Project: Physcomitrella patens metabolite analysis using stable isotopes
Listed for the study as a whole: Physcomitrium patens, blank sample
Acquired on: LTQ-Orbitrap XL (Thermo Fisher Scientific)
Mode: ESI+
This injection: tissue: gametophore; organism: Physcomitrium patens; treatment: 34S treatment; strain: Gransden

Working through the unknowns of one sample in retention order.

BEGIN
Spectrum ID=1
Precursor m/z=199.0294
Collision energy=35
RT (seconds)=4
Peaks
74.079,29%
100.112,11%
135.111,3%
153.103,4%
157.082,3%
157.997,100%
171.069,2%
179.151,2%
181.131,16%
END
Likely inorganic or metal-containing ion. A better scan would help confirm this.

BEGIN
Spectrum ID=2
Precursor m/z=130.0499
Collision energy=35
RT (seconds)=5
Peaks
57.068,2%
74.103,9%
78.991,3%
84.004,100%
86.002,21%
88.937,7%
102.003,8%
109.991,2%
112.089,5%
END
Tentative composition C5H8NO3+. A better scan would help confirm this. Some main peaks are unassigned, so the spectrum may be mixed. The spectrum may be mixed.

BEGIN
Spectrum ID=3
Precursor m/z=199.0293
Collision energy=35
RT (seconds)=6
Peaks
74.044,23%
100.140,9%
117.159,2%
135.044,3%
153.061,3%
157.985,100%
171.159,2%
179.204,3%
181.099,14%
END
Likely inorganic or metal-containing ion. A better scan would help confirm this.

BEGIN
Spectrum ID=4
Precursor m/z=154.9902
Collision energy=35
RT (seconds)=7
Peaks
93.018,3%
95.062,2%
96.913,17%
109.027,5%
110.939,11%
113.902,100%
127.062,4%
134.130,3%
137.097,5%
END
Likely inorganic or metal-containing ion.

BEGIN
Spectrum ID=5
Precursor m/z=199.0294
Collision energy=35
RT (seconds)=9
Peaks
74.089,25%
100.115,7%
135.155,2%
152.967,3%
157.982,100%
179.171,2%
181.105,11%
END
Likely inorganic or metal-containing ion. A better scan would help confirm this.

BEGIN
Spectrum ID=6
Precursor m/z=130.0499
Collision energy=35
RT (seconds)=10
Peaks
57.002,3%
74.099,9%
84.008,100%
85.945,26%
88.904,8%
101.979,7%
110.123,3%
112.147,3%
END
Tentative composition C5H8NO3+. The spectrum may be mixed.
Peaks: m/z 84.008 C3H2NO2+

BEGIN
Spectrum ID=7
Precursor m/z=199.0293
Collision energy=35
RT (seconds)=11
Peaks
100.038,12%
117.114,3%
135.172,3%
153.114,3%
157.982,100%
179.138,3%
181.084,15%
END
Likely inorganic or metal-containing ion. A better scan would help confirm this.

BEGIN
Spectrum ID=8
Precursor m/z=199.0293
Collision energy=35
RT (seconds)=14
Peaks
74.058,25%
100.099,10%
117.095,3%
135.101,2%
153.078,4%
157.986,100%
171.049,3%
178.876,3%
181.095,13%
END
Likely inorganic or metal-containing ion. A better scan would help confirm this.

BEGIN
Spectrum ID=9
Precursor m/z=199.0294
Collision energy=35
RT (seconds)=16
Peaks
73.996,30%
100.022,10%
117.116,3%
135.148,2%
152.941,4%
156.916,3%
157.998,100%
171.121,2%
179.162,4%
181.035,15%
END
Likely inorganic or metal-containing ion. A better scan would help confirm this.

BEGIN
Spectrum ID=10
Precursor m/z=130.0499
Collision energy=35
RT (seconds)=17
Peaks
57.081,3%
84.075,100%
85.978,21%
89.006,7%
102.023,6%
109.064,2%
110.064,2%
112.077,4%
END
Tentative composition C5H8NO3+. A better scan would help confirm this. Some main peaks are unassigned, so the spectrum may be mixed. The spectrum may be mixed.

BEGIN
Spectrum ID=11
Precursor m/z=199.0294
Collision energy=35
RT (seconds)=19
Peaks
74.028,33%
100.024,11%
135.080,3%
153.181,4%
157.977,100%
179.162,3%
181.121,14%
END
Likely inorganic or metal-containing ion. A better scan would help confirm this. The spectrum may be mixed.

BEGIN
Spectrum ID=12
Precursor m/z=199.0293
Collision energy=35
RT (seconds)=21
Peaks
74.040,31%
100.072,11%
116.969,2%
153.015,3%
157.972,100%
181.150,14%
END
Likely inorganic or metal-containing ion. A better scan would help confirm this. The spectrum may be mixed.

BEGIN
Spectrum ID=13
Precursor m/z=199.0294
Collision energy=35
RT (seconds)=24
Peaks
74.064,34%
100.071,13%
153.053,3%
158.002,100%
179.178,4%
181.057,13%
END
Likely inorganic or metal-containing ion. A better scan would help confirm this. The spectrum may be mixed.

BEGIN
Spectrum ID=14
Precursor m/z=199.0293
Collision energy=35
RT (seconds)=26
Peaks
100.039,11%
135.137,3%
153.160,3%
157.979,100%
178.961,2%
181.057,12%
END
Likely inorganic or metal-containing ion. A better scan would help confirm this. The spectrum may be mixed.

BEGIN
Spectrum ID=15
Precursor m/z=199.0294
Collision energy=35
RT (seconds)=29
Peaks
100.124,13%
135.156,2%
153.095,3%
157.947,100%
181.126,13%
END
Likely inorganic or metal-containing ion. A better scan would help confirm this.

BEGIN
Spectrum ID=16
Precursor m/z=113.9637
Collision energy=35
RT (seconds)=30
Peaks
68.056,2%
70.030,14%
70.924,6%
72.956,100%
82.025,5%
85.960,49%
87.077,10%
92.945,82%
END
Likely inorganic or metal-containing ion.
